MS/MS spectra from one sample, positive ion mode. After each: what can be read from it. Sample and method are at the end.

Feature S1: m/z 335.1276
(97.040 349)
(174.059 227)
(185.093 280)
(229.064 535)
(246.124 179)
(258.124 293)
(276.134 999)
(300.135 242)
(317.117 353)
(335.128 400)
Losses from the precursor: H2O to 317.117. Small ions: 97.040 C4H5N2O+. Retention 1.7 min.

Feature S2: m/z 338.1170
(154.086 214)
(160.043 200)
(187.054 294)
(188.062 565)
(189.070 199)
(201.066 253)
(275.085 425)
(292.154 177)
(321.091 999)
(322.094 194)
Likely formula C15H19N3O4S ([M+H]+, ion C15H20N3O4S+). Confidence 0.84. Retention 1.8 min.
Peak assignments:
- m/z 321.091 C15H17N2O4S+
- m/z 275.085 C14H15N2O2S+
- m/z 201.066 C11H9N2O2+
- m/z 189.070 C7H13N2O2S+
- m/z 187.054 C7H11N2O2S+
- m/z 160.043 C6H10NO2S+
- m/z 154.086 C8H12NO2+

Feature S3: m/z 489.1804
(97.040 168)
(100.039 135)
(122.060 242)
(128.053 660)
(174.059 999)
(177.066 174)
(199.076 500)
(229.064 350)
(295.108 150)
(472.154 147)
Losses from the precursor: NH3 to 472.154. Candidate ion formulas, none certain: C23H29N4O6S+ (98% of fragment height). Top candidate: [M+H]+ of C23H28N4O6S. Assuming C23H29N4O6S+: peaks explained: 472.154 C23H26N3O6S+, 177.066 C9H9N2O2+, 174.059 C7H12NO2S+, 128.053 C6H10NS+, 122.060 C7H8NO+, 100.039 C4H6NO2+, 97.040 C4H5N2O+. Retention 1.8 min.

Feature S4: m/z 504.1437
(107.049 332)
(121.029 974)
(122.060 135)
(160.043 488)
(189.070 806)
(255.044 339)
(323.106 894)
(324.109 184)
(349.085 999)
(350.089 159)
Small ions: 122.060 C7H8NO+, 107.049 C7H7O+. Candidate ion formulas, none certain: C23H26N3O8S+ (86% of fragment height). Retention 1.9 min.

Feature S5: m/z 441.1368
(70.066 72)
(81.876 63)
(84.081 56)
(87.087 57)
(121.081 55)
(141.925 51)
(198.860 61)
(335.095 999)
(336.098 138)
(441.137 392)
Small ions: 84.081 C5H10N+, 70.066 C4H8N+. Retention 1.9 min.

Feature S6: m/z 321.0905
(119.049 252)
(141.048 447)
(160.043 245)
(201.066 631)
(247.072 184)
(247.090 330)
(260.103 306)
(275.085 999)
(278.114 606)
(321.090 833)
Likely formula C15H16N2O4S ([M+H]+, ion C15H17N2O4S+). Confidence 0.82. Retention 1.9 min.
Possible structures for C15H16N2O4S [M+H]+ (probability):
- 6beta-[(p-hydroxybenzylidene)amino]penicillanic acid, CC1(C)SC2C(N=Cc3ccc(O)cc3)C(=O)N2C1C(=O)O, p=12%
- CC1(C)SC2C(N=Cc3ccccc3O)C(=O)N2C1C(=O)O, p=3%
- none of these, p=85%
Peak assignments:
- m/z 321.090 precursor
- m/z 275.085 C14H15N2O2S+
- m/z 247.090 C13H15N2OS+
- m/z 247.072 C12H11N2O4+
- m/z 201.066 C11H9N2O2+
- m/z 160.043 C6H10NO2S+
- m/z 141.048 C6H9N2S+
- m/z 119.049 C8H7O+

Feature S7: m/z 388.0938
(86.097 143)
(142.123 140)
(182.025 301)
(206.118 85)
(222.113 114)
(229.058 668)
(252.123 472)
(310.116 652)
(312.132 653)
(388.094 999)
Tentatively Amoxicillin, CC1(C)SC2C(NC(=O)C(N)c3ccc(O)cc3)C(=O)N2C1C(=O)O or a related isomer (C16H19N3O5S, [M+Na]+). Confidence 0.63. Retention 1.9 min.
Possible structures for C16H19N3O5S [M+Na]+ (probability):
- Amoxicillin, CC1(C)SC2C(NC(=O)C(N)c3ccc(O)cc3)C(=O)N2C1C(=O)O, p=43%
- CC1(C)SC2C(NC(=O)C(N)c3cccc(O)c3)C(=O)N2C1C(=O)O, p=7%
- amoxicillin diketopiperazine, CC1(C)SC(C2NC(=O)C(c3ccc(O)cc3)NC2=O)NC1C(=O)O, p=5%
- none of these, p=45%
Peak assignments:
- m/z 388.094 precursor
- m/z 312.132 C15H19N3NaO3+
- m/z 310.116 C15H17N3NaO3+
- m/z 252.123 C13H18NO4+
- m/z 229.058 C10H10N2NaO3+
- m/z 222.113 C12H16NO3+
- m/z 206.118 C12H16NO2+
- m/z 142.123 C8H16NO+
- m/z 86.097 C5H12N+

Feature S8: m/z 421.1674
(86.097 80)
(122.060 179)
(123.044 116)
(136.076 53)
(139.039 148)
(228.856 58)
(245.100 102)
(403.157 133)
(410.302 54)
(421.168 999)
Losses from the precursor: H2O to 403.157. Small ions: 139.039 C7H7O3+, 136.076 C8H10NO+, 123.044 C7H7O2+, 122.060 C7H8NO+, 86.097 C5H12N+. Retention 1.9 min.

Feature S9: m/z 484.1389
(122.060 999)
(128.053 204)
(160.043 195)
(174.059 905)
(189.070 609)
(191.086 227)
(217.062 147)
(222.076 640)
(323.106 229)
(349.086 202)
Small ions: 122.060 C7H8NO+. Candidate ion formulas, none certain: C20H26N3O9S+ (93% of fragment height). Retention 2.0 min.

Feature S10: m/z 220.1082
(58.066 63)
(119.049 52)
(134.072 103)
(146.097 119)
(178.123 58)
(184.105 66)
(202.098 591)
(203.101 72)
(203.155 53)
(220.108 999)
Ion formula probably C11H14N3O2+. A better scan would help confirm this. Confidence 0.82. Retention 2.0 min.
Peak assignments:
- m/z 220.108 precursor
- m/z 202.098 C11H12N3O+
- m/z 146.097 C10H12N+
- m/z 134.072 C7H8N3+
- m/z 119.049 C8H7O+
- m/z 58.066 C3H8N+

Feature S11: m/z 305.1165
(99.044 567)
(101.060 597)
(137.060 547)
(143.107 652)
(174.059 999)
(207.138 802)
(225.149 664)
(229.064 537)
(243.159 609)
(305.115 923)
Small ions: 143.107 C8H15O2+, 101.060 C5H9O2+, 99.044 C5H7O2+. Retention 2.1 min.

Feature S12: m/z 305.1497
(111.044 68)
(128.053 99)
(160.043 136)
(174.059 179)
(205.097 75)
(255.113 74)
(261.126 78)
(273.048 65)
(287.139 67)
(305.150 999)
Ion formula probably C16H21N2O4+. The call may need more than this one scan. Confidence 0.58. Retention 2.2 min.
Peak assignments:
- m/z 305.150 precursor
- m/z 287.139 C16H19N2O3+
- m/z 255.113 C15H15N2O2+
- m/z 205.097 C11H13N2O2+
- m/z 111.044 C6H7O2+

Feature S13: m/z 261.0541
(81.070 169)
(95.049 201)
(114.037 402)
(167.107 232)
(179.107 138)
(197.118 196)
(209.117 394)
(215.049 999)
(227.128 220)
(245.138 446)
Ion formula probably C9H13N2O5S+. Much of the strong signal is not assigned to this ion. Retention 2.2 min.

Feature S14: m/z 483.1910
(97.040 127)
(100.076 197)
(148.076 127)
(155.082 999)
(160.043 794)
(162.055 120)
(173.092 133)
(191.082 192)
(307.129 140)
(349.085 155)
Likely formula C21H30N4O7S ([M+H]+, ion C21H31N4O7S+). Confidence 0.81. Retention 2.3 min.
Peak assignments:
- m/z 349.085 C16H17N2O5S+
- m/z 307.129 C15H19N2O5+
- m/z 191.082 C10H11N2O2+
- m/z 173.092 C7H13N2O3+
- m/z 162.055 C9H8NO2+
- m/z 160.043 C6H10NO2S+
- m/z 155.082 C7H11N2O2+
- m/z 148.076 C9H10NO+
- m/z 100.076 C5H10NO+
- m/z 97.040 C4H5N2O+

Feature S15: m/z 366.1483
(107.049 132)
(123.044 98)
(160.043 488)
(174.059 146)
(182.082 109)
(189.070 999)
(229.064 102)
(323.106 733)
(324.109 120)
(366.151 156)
Ion formula probably C17H24N3O4S+. Another ion of the same compound would help confirm this. Confidence 0.81. Retention 2.3 min.
Peak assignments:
- m/z 366.151 precursor
- m/z 323.106 C15H19N2O4S+
- m/z 229.064 C9H13N2O3S+
- m/z 182.082 C9H12NO3+
- m/z 174.059 C7H12NO2S+
- m/z 160.043 C6H10NO2S+
- m/z 123.044 C7H7O2+
- m/z 107.049 C7H7O+

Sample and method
Species: Homo sapiens
Instrument: Q Exactive
Study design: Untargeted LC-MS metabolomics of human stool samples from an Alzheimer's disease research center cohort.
Sample: material: stool
Study: U19 Stanford ADRC Samples
Repository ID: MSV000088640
